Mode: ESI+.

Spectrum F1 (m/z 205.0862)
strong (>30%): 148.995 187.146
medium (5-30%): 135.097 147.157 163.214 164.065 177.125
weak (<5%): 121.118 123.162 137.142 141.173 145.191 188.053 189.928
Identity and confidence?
The ion is C12H13O3+. This scan alone may not settle the call. Some main peaks are unassigned, so the spectrum may be mixed. Observed at 11.5 min.

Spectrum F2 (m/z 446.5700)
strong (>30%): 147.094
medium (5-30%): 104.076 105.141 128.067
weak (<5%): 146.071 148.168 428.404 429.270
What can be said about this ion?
Reads as siloxane background ion. This scan alone may not settle the call. Confidence 0.93. Observed at 11.7 min.

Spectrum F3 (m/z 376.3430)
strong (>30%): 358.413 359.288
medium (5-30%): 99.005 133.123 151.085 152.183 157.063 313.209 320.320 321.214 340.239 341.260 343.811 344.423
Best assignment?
Tentative composition C21H46NO4+. This scan alone may not settle the call. Some main peaks are unassigned, so the spectrum may be mixed. Observed at 11.7 min.

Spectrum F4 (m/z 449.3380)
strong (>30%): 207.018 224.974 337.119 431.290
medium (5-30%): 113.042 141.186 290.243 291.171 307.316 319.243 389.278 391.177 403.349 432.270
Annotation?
Tentative composition C26H45N2O4+. This scan alone may not settle the call. Some main peaks are unassigned, so the spectrum may be mixed. Observed at 11.5 min.

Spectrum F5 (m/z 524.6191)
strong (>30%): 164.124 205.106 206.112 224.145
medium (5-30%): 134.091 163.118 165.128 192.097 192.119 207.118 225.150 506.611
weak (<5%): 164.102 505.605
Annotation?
Reads as inorganic or metal-containing ion. This scan alone may not settle the call. Confidence 0.78. Observed at 11.7 min.

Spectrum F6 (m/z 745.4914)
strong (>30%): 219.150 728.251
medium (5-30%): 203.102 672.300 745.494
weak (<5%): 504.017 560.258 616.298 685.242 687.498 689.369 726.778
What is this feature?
Tentative composition C44H65N4O6+. Another ion of the same compound would help confirm this. Confidence 0.69. Observed at 11.1 min.
Peak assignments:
  203.102 = C8H15N2O4+
  219.150 = C13H19N2O+
  745.494 = C44H65N4O6+ (precursor)

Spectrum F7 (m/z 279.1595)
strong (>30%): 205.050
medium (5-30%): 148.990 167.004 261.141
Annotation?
The ion is C16H23O4+. This scan alone may not settle the call. Some main peaks are unassigned, so the spectrum may be mixed. Observed at 11.2 min.

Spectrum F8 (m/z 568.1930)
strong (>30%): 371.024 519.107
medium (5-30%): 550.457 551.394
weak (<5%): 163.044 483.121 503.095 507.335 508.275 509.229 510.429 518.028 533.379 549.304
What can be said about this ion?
Reads as siloxane background ion. This scan alone may not settle the call. Confidence 0.93. Observed at 11.1 min.

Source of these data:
MS platform: LTQ Velos ETD
This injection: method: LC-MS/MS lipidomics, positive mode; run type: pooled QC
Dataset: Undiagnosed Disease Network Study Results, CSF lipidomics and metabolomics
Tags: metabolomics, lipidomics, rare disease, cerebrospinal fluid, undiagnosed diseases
